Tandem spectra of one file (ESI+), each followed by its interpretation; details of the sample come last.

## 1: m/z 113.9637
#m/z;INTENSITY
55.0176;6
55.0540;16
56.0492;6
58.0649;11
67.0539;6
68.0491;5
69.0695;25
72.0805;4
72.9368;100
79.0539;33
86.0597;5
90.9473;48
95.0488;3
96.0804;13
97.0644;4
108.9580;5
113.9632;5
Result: Reads as iron adduct ion (FeC2H4NO+). This scan alone may not settle the call. Estimated probability 0.95. Observed at 324 s.

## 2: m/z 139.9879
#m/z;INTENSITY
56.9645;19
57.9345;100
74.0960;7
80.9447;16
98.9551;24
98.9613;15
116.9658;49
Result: Likely inorganic or metal-containing ion. Estimated probability 0.80. Observed at 324 s.

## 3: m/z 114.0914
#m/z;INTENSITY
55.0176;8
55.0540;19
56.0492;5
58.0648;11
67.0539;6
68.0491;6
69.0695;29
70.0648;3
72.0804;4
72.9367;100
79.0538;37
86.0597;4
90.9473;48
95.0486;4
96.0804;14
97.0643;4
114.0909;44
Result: C6H12NO+; most likely C6H11NO as [M+H]+. No structure assigned. Observed at 324 s.

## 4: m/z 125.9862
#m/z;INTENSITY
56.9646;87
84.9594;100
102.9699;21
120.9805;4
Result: Reads as calcium adduct ion (CaC3H4NO2+). Estimated probability 0.65. Observed at 324 s.

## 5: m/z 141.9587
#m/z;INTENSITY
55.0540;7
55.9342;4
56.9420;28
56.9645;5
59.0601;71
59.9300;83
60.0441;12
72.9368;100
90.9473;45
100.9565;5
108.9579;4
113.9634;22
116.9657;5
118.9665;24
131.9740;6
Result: Likely inorganic or metal-containing ion. Estimated probability 0.80. Observed at 325 s.

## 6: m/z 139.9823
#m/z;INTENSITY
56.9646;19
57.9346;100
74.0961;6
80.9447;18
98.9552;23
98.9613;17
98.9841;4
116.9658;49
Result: Likely inorganic or metal-containing ion. Estimated probability 0.80. Observed at 325 s.

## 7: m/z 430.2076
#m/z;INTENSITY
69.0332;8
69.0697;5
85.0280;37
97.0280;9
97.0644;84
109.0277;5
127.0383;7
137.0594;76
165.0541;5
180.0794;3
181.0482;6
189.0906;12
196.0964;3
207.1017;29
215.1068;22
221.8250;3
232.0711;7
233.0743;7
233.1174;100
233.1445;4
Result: C20H32NO9+; most likely C20H28O9 as [M+NH4]+. No structure assigned. Estimated probability 0.89. Observed at 325 s.
Assigned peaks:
- 69.0332 C4H5O+
- 69.0697 C5H9+
- 85.0280 C4H5O2+
- 97.0280 C5H5O2+
- 97.0644 C6H9O+
- 109.0277 C6H5O2+
- 127.0383 C6H7O3+
- 137.0594 C8H9O2+
- 165.0541 C9H9O3+
- 181.0482 C9H9O4+
- 189.0906 C12H13O2+
- 207.1017 C12H15O3+
- 215.1068 C14H15O2+
- 233.1174 C14H17O3+

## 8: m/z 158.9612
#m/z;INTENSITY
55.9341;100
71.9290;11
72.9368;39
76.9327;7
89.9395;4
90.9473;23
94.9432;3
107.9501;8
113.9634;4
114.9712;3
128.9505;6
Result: Likely inorganic or metal-containing ion. Estimated probability 0.80. Observed at 326 s.

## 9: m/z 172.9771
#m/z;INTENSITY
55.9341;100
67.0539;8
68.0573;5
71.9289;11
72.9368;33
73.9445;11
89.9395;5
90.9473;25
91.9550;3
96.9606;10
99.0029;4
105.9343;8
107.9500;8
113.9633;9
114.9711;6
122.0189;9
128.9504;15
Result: Likely inorganic or metal-containing ion. Estimated probability 0.80. Observed at 326 s.

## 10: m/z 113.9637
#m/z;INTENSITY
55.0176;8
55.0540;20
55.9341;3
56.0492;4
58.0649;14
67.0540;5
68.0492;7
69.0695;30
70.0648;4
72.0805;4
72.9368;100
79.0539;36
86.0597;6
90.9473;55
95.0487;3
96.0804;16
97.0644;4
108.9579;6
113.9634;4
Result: Reads as iron adduct ion (FeC2H4NO+). This scan alone may not settle the call. Estimated probability 0.95. Observed at 327 s.

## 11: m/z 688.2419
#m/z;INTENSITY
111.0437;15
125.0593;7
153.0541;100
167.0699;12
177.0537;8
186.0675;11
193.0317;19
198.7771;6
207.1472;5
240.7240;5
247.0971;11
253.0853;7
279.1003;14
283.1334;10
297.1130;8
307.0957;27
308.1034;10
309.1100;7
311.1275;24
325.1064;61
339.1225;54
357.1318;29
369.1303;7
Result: Fragments with one fitting formula: 153.0541 C8H9O3+, 125.0593 C7H9O2+, 111.0437 C6H7O2+. Observed at 327 s.

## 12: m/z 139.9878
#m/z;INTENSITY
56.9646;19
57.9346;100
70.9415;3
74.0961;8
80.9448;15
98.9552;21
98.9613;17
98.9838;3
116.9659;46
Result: Likely inorganic or metal-containing ion. Estimated probability 0.80. Observed at 327 s.

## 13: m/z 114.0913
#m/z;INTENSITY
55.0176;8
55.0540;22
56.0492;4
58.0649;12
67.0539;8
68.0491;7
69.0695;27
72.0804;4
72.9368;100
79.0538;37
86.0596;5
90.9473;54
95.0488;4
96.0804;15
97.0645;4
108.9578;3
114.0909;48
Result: C6H12NO+; most likely C6H11NO as [M+H]+. No structure assigned. Observed at 327 s.

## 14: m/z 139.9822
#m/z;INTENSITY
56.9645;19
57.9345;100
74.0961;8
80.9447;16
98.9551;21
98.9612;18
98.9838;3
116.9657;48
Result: Likely inorganic or metal-containing ion. Estimated probability 0.80. Observed at 328 s.

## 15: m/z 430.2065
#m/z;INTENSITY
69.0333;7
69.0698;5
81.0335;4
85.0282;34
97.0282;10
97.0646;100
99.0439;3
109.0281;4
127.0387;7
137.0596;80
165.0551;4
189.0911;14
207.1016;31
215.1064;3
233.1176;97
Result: C20H32NO9+; most likely C20H28O9 as [M+NH4]+. No structure assigned. Estimated probability 0.89. Observed at 331 s.
Assigned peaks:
- 69.0333 C4H5O+
- 69.0698 C5H9+
- 85.0282 C4H5O2+
- 97.0282 C5H5O2+
- 97.0646 C6H9O+
- 109.0281 C6H5O2+
- 127.0387 C6H7O3+
- 137.0596 C8H9O2+
- 165.0551 C9H9O3+
- 189.0911 C12H13O2+
- 207.1016 C12H15O3+

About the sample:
Organism or sample type: Piper nigrum
Method: Orbitrap ID-X, LC-MS/MS
Title: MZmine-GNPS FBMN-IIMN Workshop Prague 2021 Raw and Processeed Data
